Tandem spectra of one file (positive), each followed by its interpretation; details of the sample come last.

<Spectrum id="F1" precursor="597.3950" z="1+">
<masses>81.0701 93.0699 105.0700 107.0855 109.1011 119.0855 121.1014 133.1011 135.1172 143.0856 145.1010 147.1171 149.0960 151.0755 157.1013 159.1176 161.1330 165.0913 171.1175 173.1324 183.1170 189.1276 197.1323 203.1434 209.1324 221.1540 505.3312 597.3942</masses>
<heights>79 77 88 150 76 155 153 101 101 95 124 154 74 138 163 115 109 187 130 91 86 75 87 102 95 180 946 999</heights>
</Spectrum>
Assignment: Ion formula probably C40H53O4+. (p = 0.86). Retention 324 s.
Assigned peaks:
  81.0701 C6H9+
  93.0699 C7H9+
  105.0700 C8H9+
  107.0855 C8H11+
  109.1011 C8H13+
  119.0855 C9H11+
  121.1014 C9H13+
  133.1011 C10H13+
  135.1172 C10H15+
  143.0856 C11H11+
  145.1010 C11H13+
  147.1171 C11H15+
  149.0960 C10H13O+
  151.0755 C9H11O2+
  157.1013 C12H13+
  159.1176 C12H15+
  161.1330 C12H17+
  165.0913 C10H13O2+
  171.1175 C13H15+
  173.1324 C13H17+
  183.1170 C14H15+
  189.1276 C13H17O+
  197.1323 C15H17+
  203.1434 C14H19O+
  209.1324 C16H17+
  221.1540 C14H21O2+
  505.3312 C33H45O4+ (C7H8 lost)
  597.3942 C40H53O4+ precursor

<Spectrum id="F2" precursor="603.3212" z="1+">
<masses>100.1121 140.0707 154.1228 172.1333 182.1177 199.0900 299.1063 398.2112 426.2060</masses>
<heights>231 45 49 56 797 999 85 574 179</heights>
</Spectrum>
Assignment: Fragments with one fitting formula: 172.1333 C9H18NO2+, 100.1121 C6H14N+. Retention 326 s.

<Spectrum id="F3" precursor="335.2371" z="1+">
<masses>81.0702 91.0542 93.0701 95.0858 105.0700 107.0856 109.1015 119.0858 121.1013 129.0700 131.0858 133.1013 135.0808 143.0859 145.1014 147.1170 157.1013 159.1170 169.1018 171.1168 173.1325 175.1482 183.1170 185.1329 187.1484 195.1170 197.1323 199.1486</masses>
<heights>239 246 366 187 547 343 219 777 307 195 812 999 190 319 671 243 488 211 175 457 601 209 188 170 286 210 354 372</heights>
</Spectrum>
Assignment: Ion formula probably C24H31O+. (p = 0.59). Retention 326 s.
Assigned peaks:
  81.0702 C6H9+
  91.0542 C7H7+
  93.0701 C7H9+
  95.0858 C7H11+
  105.0700 C8H9+
  107.0856 C8H11+
  109.1015 C8H13+
  119.0858 C9H11+
  121.1013 C9H13+
  129.0700 C10H9+
  131.0858 C10H11+
  133.1013 C10H13+
  135.0808 C9H11O+
  143.0859 C11H11+
  145.1014 C11H13+
  147.1170 C11H15+
  157.1013 C12H13+
  159.1170 C12H15+
  169.1018 C13H13+
  171.1168 C13H15+
  173.1325 C13H17+
  175.1482 C13H19+
  183.1170 C14H15+
  185.1329 C14H17+
  187.1484 C14H19+
  195.1170 C15H15+
  197.1323 C15H17+
  199.1486 C15H19+

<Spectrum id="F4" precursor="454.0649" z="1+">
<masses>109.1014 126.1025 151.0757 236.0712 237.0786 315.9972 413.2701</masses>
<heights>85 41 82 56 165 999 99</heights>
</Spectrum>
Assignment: Candidate ion formulas, none certain: C17H17N3O10P+ (78% of fragment height). Fragments with one fitting formula: 109.1014 C8H13+. Retention 327 s.

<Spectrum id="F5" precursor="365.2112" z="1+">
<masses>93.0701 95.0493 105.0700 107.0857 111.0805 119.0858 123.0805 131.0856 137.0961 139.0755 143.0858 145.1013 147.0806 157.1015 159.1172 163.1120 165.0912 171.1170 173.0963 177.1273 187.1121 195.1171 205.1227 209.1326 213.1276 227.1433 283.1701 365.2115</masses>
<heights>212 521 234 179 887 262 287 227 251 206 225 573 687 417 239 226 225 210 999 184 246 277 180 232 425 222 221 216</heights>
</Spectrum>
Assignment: Ion formula probably C24H29O3+. This scan alone may not settle the call. (p = 0.74). Retention 328 s.
Assigned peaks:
  93.0701 C7H9+
  95.0493 C6H7O+
  105.0700 C8H9+
  107.0857 C8H11+
  111.0805 C7H11O+
  119.0858 C9H11+
  123.0805 C8H11O+
  131.0856 C10H11+
  137.0961 C9H13O+
  139.0755 C8H11O2+
  143.0858 C11H11+
  145.1013 C11H13+
  147.0806 C10H11O+
  157.1015 C12H13+
  159.1172 C12H15+
  163.1120 C11H15O+
  165.0912 C10H13O2+
  171.1170 C13H15+
  173.0963 C12H13O+
  177.1273 C12H17O+
  187.1121 C13H15O+
  195.1171 C15H15+
  205.1227 C13H17O2+
  209.1326 C16H17+
  213.1276 C15H17O+
  227.1433 C16H19O+
  283.1701 C19H23O2+ (C5H6O lost)
  365.2115 C24H29O3+ precursor

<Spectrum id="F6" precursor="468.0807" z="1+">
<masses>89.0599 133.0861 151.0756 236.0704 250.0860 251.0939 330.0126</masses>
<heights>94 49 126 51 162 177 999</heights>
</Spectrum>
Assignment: Candidate ion formulas, none certain: C18H19N3O10P+ (84% of fragment height). Fragments with one fitting formula: 89.0599 C4H9O2+. Retention 337 s.

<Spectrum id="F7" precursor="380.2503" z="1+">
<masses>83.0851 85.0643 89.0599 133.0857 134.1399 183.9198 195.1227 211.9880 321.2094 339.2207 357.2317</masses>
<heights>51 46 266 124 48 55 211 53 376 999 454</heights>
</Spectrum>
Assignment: Fragments with one fitting formula: 89.0599 C4H9O2+, 83.0851 C6H11+. Possible markers: 89.0599 (polyethylene glycol unit). Retention 341 s.

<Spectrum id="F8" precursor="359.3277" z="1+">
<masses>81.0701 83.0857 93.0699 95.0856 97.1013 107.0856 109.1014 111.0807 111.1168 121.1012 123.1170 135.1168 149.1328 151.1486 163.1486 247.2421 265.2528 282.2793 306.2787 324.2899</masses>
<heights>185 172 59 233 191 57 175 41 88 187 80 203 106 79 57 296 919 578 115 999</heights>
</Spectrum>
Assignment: Ion formula probably C20H43N2O3+. (p = 0.55). Retention 342 s.
Assigned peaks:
  81.0701 C6H9+
  83.0857 C6H11+
  93.0699 C7H9+
  95.0856 C7H11+
  97.1013 C7H13+
  107.0856 C8H11+
  109.1014 C8H13+
  111.0807 C7H11O+
  111.1168 C8H15+
  121.1012 C9H13+
  123.1170 C9H15+
  135.1168 C10H15+
  149.1328 C11H17+
  151.1486 C11H19+
  163.1486 C12H19+
  247.2421 C18H31+
  265.2528 C18H33O+ (C2H10N2O2 lost)
  282.2793 C18H36NO+ (C2H7NO2 lost)
  306.2787 C20H36NO+ (2 H2O + NH3 lost)
  324.2899 C20H38NO2+ (H2O + NH3 lost)

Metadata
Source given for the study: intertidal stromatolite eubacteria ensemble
Acquired on: Q Exactive
Preparation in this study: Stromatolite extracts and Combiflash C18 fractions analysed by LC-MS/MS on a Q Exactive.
Setting: intertidal pool
Study: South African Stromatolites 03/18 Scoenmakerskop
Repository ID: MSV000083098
